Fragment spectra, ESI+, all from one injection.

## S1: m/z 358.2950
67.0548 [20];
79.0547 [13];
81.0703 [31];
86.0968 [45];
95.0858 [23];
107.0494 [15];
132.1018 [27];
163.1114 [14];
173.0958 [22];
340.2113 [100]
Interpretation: Composition C20H40NO4+; not identified further. This scan alone may not settle the call. tR 4.8 min.
Peak assignments: m/z 173.0958 C12H13O+ (C8H27NO3 lost) | m/z 163.1114 C11H15O+ (C9H25NO3 lost) | m/z 132.1018 C6H14NO2+ | m/z 107.0494 C7H7O+ | m/z 95.0858 C7H11+ | m/z 86.0968 C5H12N+ | m/z 81.0703 C6H9+ | m/z 79.0547 C6H7+ | m/z 67.0548 C5H7+

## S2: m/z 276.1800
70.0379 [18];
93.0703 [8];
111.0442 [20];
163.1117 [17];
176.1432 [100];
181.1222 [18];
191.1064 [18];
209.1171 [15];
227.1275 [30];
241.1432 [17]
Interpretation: Ion formula probably C13H26NO5+. This scan alone may not settle the call. tR 4.8 min.
Peak assignments: m/z 241.1432 C13H21O4+ (H2O + NH3 lost) | m/z 227.1275 C12H19O4+ (CH7NO lost) | m/z 209.1171 C12H17O3+ (CH9NO2 lost) | m/z 191.1064 C12H15O2+ (CH11NO3 lost) | m/z 181.1222 C11H17O2+ (C2H9NO3 lost) | m/z 176.1432 C12H18N+ (CH8O5 lost) | m/z 163.1117 C11H15O+ (C2H11NO4 lost) | m/z 111.0442 C6H7O2+ (C7H19NO3 lost) | m/z 93.0703 C7H9+ (C6H17NO5 lost)

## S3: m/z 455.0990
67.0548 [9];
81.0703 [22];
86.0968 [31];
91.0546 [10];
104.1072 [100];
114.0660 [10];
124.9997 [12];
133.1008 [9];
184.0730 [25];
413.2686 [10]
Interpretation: Fragments with one fitting formula: 104.1072 C5H14NO+, 91.0546 C7H7+, 86.0968 C5H12N+, 81.0703 C6H9+, 67.0548 C5H7+. tR 4.8 min.

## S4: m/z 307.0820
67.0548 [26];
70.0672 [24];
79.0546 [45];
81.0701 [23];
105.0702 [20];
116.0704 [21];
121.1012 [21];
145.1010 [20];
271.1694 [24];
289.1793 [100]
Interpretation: Ion formula probably C15H15O7+. This spectrum alone may not be enough to confirm it. tR 4.8 min.

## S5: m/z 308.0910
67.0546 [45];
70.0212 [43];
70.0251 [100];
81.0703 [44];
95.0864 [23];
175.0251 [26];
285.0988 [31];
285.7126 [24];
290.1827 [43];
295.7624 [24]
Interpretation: Fragments with one fitting formula: 95.0864 C7H11+, 81.0703 C6H9+, 67.0546 C5H7+. tR 4.8 min.

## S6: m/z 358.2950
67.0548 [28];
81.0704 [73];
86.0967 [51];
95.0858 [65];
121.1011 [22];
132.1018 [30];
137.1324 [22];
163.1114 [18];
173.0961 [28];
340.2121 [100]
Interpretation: Composition C20H40NO4+; not identified further. This scan alone may not settle the call. tR 4.8 min.
Peak assignments: m/z 173.0961 C12H13O+ (C8H27NO3 lost) | m/z 163.1114 C11H15O+ (C9H25NO3 lost) | m/z 137.1324 C10H17+ | m/z 132.1018 C6H14NO2+ | m/z 121.1011 C9H13+ | m/z 95.0858 C7H11+ | m/z 86.0967 C5H12N+ | m/z 81.0704 C6H9+ | m/z 67.0548 C5H7+

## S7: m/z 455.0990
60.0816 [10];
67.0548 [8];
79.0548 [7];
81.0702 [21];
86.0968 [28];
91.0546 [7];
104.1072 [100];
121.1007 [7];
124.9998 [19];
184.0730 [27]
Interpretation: Fragments with one fitting formula: 104.1072 C5H14NO+, 91.0546 C7H7+, 86.0968 C5H12N+, 81.0702 C6H9+, 79.0548 C6H7+, 67.0548 C5H7+, 60.0816 C3H10N+. tR 4.8 min.

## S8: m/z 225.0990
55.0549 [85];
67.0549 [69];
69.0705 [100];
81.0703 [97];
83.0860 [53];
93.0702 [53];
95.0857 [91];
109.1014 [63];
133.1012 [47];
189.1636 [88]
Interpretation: Fragments with one fitting formula: 109.1014 C8H13+, 95.0857 C7H11+, 93.0702 C7H9+, 83.0860 C6H11+, 81.0703 C6H9+, 69.0705 C5H9+, 67.0549 C5H7+, 55.0549 C4H7+. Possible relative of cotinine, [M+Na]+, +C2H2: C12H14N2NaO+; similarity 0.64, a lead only. tR 4.8 min.

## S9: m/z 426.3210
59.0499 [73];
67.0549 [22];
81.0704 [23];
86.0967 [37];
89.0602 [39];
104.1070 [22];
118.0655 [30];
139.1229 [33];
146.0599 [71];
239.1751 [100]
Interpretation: Ion formula probably C24H44NO5+. This scan alone may not settle the call. tR 4.8 min.
Peak assignments: m/z 146.0599 C9H8NO+ | m/z 118.0655 C8H8N+ | m/z 104.1070 C5H14NO+ | m/z 86.0967 C5H12N+ | m/z 81.0704 C6H9+ | m/z 67.0549 C5H7+ | m/z 59.0499 C3H7O+
Ranked candidates for C24H40O5 [M+NH4]+: Muricholic acid, CC(CCC(=O)O)C1CCC2C3C(O)C(O)C4CC(O)CCC4(C)C3CCC12C (10%) | other (90%)

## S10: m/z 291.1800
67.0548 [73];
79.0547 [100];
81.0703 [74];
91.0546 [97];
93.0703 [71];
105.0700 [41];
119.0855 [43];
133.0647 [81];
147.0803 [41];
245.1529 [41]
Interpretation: Ion formula probably C14H27O6+. tR 4.8 min.
Peak assignments: m/z 147.0803 C10H11O+ (C4H16O5 lost) | m/z 133.0647 C9H9O+ (C5H18O5 lost) | m/z 119.0855 C9H11+ (C5H16O6 lost) | m/z 105.0700 C8H9+ (C6H18O6 lost) | m/z 93.0703 C7H9+ (C7H18O6 lost) | m/z 91.0546 C7H7+ | m/z 81.0703 C6H9+ | m/z 79.0547 C6H7+ | m/z 67.0548 C5H7+

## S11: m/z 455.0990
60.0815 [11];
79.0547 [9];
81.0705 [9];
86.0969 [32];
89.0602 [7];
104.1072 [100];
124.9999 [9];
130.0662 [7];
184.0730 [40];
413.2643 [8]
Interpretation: Fragments with one fitting formula: 130.0662 C9H8N+, 104.1072 C5H14NO+, 89.0602 C4H9O2+, 86.0969 C5H12N+, 81.0705 C6H9+, 79.0547 C6H7+, 60.0815 C3H10N+. tR 4.8 min.

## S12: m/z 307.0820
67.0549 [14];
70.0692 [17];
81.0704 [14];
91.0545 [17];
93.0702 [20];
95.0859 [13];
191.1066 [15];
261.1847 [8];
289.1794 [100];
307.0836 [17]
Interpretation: Ion formula probably C15H15O7+. This spectrum alone may not be enough to confirm it. tR 4.8 min.

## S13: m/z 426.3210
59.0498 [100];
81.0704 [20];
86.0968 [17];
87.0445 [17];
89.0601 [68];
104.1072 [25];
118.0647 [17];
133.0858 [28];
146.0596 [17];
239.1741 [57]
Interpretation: Composition C24H44NO5+; not identified further. Likely class: Steroids and steroid derivatives. This scan alone may not settle the call. tR 4.9 min.
Peak assignments: m/z 87.0445 C4H7O2+ | m/z 81.0704 C6H9+ | m/z 59.0498 C3H7O+

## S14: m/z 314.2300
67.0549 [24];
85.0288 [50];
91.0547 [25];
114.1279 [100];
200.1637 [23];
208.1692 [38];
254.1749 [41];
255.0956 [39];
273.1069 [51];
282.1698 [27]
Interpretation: Ion formula probably C17H32NO4+. tR 4.9 min.
Peak assignments: m/z 254.1749 C14H24NO3+ (C3H8O lost) | m/z 208.1692 C13H22NO+ (C4H10O3 lost) | m/z 200.1637 C11H22NO2+ (C6H10O2 lost) | m/z 114.1279 C7H16N+ | m/z 91.0547 C7H7+ | m/z 85.0288 C4H5O2+ | m/z 67.0549 C5H7+

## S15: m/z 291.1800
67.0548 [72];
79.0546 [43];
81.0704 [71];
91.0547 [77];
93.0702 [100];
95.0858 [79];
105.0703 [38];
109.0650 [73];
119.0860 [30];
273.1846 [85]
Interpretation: Ion formula probably C14H27O6+. tR 4.9 min.
Peak assignments: m/z 119.0860 C9H11+ (C5H16O6 lost) | m/z 109.0650 C7H9O+ (C7H18O5 lost) | m/z 105.0703 C8H9+ (C6H18O6 lost) | m/z 95.0858 C7H11+ (C7H16O6 lost) | m/z 93.0702 C7H9+ (C7H18O6 lost) | m/z 91.0547 C7H7+ | m/z 81.0704 C6H9+ | m/z 79.0546 C6H7+ | m/z 67.0548 C5H7+

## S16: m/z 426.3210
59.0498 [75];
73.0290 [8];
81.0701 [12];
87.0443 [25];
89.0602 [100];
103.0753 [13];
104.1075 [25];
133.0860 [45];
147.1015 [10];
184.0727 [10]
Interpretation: Ion formula probably C24H44NO5+. tR 4.9 min.
Peak assignments: m/z 147.1015 C7H15O3+ | m/z 104.1075 C5H14NO+ | m/z 103.0753 C5H11O2+ | m/z 87.0443 C4H7O2+ | m/z 81.0701 C6H9+ | m/z 73.0290 C3H5O2+ | m/z 59.0498 C3H7O+

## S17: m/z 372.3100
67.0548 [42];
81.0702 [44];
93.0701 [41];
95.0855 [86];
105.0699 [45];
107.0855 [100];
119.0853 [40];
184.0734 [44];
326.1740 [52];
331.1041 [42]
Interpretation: Fragments with one fitting formula: 93.0701 C7H9+, 81.0702 C6H9+, 67.0548 C5H7+. tR 4.9 min.

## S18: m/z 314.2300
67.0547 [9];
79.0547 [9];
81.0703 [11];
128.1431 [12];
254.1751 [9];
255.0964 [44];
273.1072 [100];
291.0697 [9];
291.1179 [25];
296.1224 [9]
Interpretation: Ion formula probably C17H32NO4+. This scan alone may not settle the call. Some main peaks are unassigned, so the spectrum may be mixed. tR 4.9 min.

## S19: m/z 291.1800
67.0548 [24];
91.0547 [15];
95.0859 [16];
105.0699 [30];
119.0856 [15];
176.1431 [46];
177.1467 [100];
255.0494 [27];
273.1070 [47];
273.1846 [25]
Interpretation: Composition C14H27O6+; not identified further. This scan alone may not settle the call. tR 4.9 min.

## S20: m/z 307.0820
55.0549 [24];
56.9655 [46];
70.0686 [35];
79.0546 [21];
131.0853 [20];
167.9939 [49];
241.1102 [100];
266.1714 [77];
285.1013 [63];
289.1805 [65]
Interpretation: Ion formula probably C16H11N4O3+. This spectrum alone may not be enough to confirm it. tR 4.9 min.

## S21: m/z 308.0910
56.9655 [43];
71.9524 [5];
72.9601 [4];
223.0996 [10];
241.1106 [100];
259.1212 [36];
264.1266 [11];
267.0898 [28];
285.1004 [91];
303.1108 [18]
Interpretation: Likely metal adduct ion. tR 4.9 min.

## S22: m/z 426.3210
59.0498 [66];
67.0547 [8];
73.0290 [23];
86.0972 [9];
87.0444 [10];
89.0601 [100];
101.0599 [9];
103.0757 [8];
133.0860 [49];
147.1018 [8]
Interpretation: Ion formula probably C24H44NO5+. tR 4.9 min.
Peak assignments: m/z 147.1018 C7H15O3+ | m/z 103.0757 C5H11O2+ | m/z 101.0599 C5H9O2+ | m/z 87.0444 C4H7O2+ | m/z 86.0972 C5H12N+ | m/z 73.0290 C3H5O2+ | m/z 67.0547 C5H7+ | m/z 59.0498 C3H7O+

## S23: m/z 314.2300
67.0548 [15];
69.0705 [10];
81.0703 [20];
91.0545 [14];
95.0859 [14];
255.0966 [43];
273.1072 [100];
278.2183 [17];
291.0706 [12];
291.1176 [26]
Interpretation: Ion formula probably C17H32NO4+. This scan alone may not settle the call. Some main peaks are unassigned, so the spectrum may be mixed. tR 4.9 min.

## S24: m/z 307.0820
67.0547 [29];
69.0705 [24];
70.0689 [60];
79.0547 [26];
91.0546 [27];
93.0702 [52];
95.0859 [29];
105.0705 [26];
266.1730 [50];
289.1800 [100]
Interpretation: Fragments with one fitting formula: 105.0705 C8H9+, 95.0859 C7H11+, 93.0702 C7H9+, 91.0546 C7H7+, 79.0547 C6H7+, 69.0705 C5H9+, 67.0547 C5H7+. tR 4.9 min.

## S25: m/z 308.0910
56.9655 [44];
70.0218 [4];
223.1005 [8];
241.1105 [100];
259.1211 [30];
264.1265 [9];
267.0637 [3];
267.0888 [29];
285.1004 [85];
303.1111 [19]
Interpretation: Likely metal adduct ion. tR 4.9 min.

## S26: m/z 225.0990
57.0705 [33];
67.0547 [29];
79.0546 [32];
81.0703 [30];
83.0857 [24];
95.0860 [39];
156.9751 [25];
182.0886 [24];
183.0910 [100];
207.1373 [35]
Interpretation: Fragments with one fitting formula: 95.0860 C7H11+, 83.0857 C6H11+, 81.0703 C6H9+, 79.0546 C6H7+, 67.0547 C5H7+, 57.0705 C4H9+. tR 4.9 min.

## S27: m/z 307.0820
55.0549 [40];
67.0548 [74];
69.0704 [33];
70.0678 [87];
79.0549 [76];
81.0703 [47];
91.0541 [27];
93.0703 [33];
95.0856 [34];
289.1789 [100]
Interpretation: Ion formula probably C16H11N4O3+. This spectrum alone may not be enough to confirm it. tR 4.9 min.

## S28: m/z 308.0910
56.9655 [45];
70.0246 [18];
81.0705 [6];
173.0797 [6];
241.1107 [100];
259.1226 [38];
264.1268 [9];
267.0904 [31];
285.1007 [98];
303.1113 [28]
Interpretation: Likely metal adduct ion. tR 4.9 min.

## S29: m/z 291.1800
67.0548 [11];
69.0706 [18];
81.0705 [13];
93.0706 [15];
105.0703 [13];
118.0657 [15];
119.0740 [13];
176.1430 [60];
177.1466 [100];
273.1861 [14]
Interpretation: Composition C14H27O6+; not identified further. This scan alone may not settle the call. tR 5.0 min.

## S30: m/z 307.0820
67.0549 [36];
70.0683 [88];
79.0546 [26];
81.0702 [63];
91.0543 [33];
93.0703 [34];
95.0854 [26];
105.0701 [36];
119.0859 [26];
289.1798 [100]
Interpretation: Ion formula probably C15H15O7+. This spectrum alone may not be enough to confirm it. tR 5.0 min.
Peak assignments: m/z 119.0859 C9H11+ (C6H4O7 lost) | m/z 105.0701 C8H9+ | m/z 95.0854 C7H11+ | m/z 93.0703 C7H9+ | m/z 91.0543 C7H7+ | m/z 81.0702 C6H9+ | m/z 79.0546 C6H7+ | m/z 67.0549 C5H7+

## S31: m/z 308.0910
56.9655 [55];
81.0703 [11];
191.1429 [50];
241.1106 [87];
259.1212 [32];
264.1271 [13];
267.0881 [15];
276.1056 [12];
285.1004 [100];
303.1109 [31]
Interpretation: Likely metal adduct ion. tR 5.0 min.

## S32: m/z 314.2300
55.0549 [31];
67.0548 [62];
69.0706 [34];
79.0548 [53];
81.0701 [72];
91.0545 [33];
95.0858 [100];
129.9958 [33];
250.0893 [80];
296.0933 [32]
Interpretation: Ion formula probably C17H32NO4+. tR 5.0 min.
Peak assignments: m/z 95.0858 C7H11+ | m/z 91.0545 C7H7+ | m/z 81.0701 C6H9+ | m/z 79.0548 C6H7+ | m/z 69.0706 C5H9+ | m/z 67.0548 C5H7+ | m/z 55.0549 C4H7+

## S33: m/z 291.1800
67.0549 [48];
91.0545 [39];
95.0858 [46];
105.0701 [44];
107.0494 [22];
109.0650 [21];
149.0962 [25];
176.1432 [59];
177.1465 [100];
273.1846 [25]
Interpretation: Fragments with one fitting formula: 105.0701 C8H9+, 95.0858 C7H11+, 91.0545 C7H7+, 67.0549 C5H7+. tR 5.0 min.

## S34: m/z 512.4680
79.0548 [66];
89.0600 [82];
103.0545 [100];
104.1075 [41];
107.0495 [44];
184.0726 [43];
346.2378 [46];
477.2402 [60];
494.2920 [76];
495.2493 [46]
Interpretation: Fragments with one fitting formula: 104.1075 C5H14NO+, 103.0545 C8H7+, 89.0600 C4H9O2+, 79.0548 C6H7+. tR 5.0 min.

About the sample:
Species: Papio
Mass spectrometer: Q Exactive
Preparation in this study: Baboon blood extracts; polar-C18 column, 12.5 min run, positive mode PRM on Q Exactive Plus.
Material: blood
Method: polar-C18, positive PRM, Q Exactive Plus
Dataset: Massive UTEP BB Pos PRM 04192019
